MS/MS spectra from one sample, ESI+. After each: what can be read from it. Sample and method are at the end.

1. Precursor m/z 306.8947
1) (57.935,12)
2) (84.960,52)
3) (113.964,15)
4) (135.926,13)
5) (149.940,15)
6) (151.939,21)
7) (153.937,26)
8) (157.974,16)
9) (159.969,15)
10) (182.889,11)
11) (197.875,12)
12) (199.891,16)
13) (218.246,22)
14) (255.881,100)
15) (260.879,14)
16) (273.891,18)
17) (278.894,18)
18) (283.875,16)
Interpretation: Likely inorganic or metal-containing ion. It comes off at 838 s.

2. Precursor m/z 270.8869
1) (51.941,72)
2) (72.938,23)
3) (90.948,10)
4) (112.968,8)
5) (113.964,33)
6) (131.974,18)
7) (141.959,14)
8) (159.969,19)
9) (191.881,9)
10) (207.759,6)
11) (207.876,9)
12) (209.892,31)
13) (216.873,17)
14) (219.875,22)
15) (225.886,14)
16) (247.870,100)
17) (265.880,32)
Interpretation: Likely inorganic or metal-containing ion. It comes off at 866 s.

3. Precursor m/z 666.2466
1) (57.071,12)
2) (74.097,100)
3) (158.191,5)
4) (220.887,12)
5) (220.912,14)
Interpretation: Small ions: 158.191 C10H24N+, 74.097 C4H12N+. No formula scored well. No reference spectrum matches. It comes off at 692 s.

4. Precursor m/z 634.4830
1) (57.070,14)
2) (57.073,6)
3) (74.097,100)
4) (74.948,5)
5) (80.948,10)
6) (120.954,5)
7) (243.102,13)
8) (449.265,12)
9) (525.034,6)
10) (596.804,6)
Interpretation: Formula candidates: C41H64NO4+ (score 0.51, explains 48%). Assuming C41H64NO4+: assigned ions: 243.102 C15H15O3+, 74.097 C4H12N+, 57.070 C4H9+. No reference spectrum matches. It comes off at 688 s.

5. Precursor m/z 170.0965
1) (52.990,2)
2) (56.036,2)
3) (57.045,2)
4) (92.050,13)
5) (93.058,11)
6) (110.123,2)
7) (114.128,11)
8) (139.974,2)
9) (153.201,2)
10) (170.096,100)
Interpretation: Ion formula C12H12N+; adduct and structure open. This scan alone may not settle the call. It comes off at 717 s.
Fragment ions: m/z 92.050 C6H6N+ (loss of C6H6); m/z 93.058 C6H7N+•; m/z 170.096 C12H12N+ (precursor)

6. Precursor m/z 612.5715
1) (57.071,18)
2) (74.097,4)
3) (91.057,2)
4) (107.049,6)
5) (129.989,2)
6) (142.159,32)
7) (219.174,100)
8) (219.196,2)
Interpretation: Small ions: 142.159 C9H20N+, 107.049 C7H7O+. No formula scored well. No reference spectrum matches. It comes off at 773 s.

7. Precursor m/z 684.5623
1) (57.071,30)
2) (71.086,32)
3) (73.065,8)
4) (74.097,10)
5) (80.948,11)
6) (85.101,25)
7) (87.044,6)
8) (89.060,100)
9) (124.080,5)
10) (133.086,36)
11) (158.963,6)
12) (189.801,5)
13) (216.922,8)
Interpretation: [M+NH4]+ of C36H74O10; a weak lead is CCCCCCCCCCCCCCCCCCOCCOCCOCCOCCOCCOCCOCCOCCOCCO or something close to it. Likely class: Organooxygen compounds. It comes off at 715 s.
Ranked candidates for C36H74O10 [M+NH4]+: 0.66 CCCCCCCCCCCCCCCCCCOCCOCCOCCOCCOCCOCCOCCOCCOCCO; 0.34 something else
Fragment ions: m/z 57.071 C4H9+; m/z 71.086 C5H11+; m/z 73.065 C4H9O+; m/z 85.101 C6H13+; m/z 87.044 C4H7O2+

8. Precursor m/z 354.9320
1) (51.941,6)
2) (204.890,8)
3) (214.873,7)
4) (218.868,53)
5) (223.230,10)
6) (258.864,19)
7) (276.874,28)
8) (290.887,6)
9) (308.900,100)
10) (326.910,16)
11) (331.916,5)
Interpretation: Likely inorganic or metal-containing ion. It comes off at 840 s.

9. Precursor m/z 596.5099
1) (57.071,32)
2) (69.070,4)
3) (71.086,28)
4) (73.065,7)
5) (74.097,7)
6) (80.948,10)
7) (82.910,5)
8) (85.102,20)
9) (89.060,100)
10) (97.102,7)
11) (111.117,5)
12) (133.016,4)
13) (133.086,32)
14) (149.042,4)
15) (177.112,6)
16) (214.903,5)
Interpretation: C32H70NO8+; most likely C32H66O8 as [M+NH4]+. No structure assigned. Likely class: Organooxygen compounds. It comes off at 716 s.
Ranked candidates for C32H66O8 [M+NH4]+: 0.49 CCCCCCCCCCCCCCCCCCOCCOCCOCCOCCOCCOCCOCCO; 0.51 something else
Fragment ions: m/z 57.071 C4H9+; m/z 71.086 C5H11+; m/z 73.065 C4H9O+; m/z 85.102 C6H13+; m/z 97.102 C7H13+; m/z 111.117 C8H15+

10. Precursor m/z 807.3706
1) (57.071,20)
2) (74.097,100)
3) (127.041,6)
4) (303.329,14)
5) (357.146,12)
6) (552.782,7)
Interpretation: Small ions: 74.097 C4H12N+, 57.071 C4H9+. No formula scored well. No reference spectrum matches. It comes off at 703 s.

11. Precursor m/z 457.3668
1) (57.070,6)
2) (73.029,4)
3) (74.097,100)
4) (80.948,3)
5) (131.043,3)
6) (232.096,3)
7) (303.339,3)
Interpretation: Small ions: 74.097 C4H12N+, 57.070 C4H9+. No formula scored well. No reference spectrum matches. It comes off at 831 s.

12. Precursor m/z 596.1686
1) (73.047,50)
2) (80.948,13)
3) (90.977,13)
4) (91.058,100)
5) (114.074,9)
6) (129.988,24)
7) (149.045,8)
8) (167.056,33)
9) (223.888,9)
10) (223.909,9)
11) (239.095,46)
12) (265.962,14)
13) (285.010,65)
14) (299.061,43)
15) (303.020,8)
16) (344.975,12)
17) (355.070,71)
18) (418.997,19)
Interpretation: Likely siloxane background ion. It comes off at 836 s.

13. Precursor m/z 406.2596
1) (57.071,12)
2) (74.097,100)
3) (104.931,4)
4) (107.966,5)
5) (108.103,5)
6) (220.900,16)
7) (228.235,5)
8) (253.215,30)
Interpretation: Small ions: 74.097 C4H12N+. Formula candidates: C23H36NO5+ (score 0.26, explains 31%). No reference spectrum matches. It comes off at 832 s.

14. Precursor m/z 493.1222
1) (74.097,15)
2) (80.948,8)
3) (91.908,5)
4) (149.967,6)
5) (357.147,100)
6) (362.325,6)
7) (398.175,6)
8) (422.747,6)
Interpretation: Small ions: 74.097 C4H12N+. Formula candidates: C23H22N2NaO9+ (score 0.13, explains 48%). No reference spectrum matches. It comes off at 702 s.

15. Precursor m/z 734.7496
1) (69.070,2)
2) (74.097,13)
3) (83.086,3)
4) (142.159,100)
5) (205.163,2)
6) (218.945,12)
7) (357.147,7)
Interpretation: Small ions: 142.159 C9H20N+, 74.097 C4H12N+. Formula candidates: C47H96N3O2+ (score 0.41, explains 69%). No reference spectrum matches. It comes off at 744 s.

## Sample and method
Source given for the study: environmental samples
Instrument: Q Exactive
Material: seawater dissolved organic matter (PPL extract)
Method: LC-MS/MS positive mode, Q Exactive
Setting: shipboard incubation experiment
Project: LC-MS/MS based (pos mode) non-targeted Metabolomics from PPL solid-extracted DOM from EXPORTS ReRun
Tags: dom, EXPORTS, Marine Metabolomics
Accession: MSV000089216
